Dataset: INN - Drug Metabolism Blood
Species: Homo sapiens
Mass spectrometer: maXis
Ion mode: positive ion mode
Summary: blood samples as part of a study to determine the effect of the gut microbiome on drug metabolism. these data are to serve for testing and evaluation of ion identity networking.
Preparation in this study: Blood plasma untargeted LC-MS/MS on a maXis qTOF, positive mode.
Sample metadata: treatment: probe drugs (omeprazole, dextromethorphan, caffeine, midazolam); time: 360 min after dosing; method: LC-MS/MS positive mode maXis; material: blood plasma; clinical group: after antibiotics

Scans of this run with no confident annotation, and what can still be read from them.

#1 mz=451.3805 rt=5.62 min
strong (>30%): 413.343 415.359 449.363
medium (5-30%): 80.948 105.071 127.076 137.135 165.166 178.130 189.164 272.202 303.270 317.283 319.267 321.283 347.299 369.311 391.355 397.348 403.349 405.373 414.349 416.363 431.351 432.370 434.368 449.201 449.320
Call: Best ion formula, uncertain: C28H51O4+. This scan alone may not settle the call.

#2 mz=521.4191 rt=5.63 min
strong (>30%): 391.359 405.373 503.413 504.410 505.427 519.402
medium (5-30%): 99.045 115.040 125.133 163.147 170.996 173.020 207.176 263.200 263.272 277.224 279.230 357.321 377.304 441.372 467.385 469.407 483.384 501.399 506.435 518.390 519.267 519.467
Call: Neutral losses: H2O to 503.413, 3 H2O to 467.385. Fragments with one fitting formula: 125.133 C9H17+.

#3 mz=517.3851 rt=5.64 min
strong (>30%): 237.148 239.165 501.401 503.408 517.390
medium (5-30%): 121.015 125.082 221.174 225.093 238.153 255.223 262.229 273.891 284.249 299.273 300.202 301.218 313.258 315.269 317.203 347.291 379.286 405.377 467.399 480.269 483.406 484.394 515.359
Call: Best ion formula, uncertain: C30H54NaO5+. This ion alone may not settle the call.
